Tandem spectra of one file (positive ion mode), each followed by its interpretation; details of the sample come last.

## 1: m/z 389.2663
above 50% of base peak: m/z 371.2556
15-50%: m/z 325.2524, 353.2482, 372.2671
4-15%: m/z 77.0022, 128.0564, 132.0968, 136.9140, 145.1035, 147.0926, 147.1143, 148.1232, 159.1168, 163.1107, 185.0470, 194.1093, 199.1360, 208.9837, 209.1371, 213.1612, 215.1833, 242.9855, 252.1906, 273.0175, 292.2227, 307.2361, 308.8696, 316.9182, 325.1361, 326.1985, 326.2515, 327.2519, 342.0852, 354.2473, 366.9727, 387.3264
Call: Ion C24H37O4+, likely [M+H]+ of C24H36O4; structure open. A better scan would help confirm this. (p = 0.82). Eluted at 298 s.
Structure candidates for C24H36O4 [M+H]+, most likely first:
  30% 3,12-Diketocholanic acid, CC(CCC(=O)O)C1CCC2C3CCC4CC(=O)CCC4(C)C3CC(=O)C12C
  70% other

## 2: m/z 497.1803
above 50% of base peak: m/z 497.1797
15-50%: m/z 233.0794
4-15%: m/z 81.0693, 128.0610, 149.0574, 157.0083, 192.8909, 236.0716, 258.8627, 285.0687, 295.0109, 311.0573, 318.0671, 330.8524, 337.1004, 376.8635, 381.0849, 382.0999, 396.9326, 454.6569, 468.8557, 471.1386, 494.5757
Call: Best ion formula, uncertain: C25H30NaO9+. A better scan would help confirm this. Eluted at 296 s.

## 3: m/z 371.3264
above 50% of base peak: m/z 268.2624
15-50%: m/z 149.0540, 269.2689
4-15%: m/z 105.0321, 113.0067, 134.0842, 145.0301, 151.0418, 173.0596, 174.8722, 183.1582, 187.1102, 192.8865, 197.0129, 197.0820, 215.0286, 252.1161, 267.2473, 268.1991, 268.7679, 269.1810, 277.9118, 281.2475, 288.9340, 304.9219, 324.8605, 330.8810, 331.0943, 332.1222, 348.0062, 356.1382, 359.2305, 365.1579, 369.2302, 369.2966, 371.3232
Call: Best ion formula, uncertain: C21H43N2O3+. (p = 0.59). Eluted at 306 s.

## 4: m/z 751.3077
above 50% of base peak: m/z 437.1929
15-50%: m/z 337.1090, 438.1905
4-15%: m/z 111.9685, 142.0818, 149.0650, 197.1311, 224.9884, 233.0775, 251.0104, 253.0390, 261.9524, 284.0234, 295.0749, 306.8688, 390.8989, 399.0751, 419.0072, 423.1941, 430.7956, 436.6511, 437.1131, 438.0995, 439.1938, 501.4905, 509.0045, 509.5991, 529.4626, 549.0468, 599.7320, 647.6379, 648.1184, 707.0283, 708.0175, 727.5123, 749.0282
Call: Formula candidates: C40H51N2O8S2+ 0.24. Eluted at 304 s.

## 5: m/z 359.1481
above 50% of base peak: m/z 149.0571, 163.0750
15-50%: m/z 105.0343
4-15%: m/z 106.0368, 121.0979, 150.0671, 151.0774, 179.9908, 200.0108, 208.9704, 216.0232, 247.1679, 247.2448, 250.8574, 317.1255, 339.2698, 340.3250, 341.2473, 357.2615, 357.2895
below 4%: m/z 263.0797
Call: The ion is C20H23O6+. A better scan would help confirm this. (p = 0.96). Eluted at 318 s.

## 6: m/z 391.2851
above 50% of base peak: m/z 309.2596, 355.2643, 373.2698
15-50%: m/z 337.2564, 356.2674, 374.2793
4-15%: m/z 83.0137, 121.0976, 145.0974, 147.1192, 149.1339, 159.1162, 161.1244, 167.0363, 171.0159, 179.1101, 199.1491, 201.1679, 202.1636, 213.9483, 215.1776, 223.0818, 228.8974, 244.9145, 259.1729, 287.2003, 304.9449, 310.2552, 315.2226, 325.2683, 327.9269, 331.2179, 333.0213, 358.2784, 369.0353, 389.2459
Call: The ion is C24H39O4+. A better scan would help confirm this. Eluted at 296 s.

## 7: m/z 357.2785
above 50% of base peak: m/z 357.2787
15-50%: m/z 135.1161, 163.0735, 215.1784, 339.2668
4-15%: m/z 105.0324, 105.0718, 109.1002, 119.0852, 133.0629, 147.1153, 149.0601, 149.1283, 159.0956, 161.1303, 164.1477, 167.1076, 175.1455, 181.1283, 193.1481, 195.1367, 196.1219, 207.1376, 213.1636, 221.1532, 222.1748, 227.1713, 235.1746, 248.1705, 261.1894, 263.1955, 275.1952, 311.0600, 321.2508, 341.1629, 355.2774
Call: The ion is C24H37O2+. Eluted at 315 s.

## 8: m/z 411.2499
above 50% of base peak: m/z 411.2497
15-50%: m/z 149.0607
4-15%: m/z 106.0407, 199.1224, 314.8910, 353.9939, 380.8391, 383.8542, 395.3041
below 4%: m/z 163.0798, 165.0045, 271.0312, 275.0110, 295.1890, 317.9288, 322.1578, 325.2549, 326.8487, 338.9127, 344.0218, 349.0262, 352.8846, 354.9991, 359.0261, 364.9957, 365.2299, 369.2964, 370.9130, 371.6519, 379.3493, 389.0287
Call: Best ion formula, uncertain: C24H36NaO4+. A better scan would help confirm this. Eluted at 299 s.

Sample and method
Species: Homo sapiens
Acquired on: maXis
Study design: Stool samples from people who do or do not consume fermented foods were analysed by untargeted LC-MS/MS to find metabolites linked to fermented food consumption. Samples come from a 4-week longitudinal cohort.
Material: feces
Project: Danone fermentation study
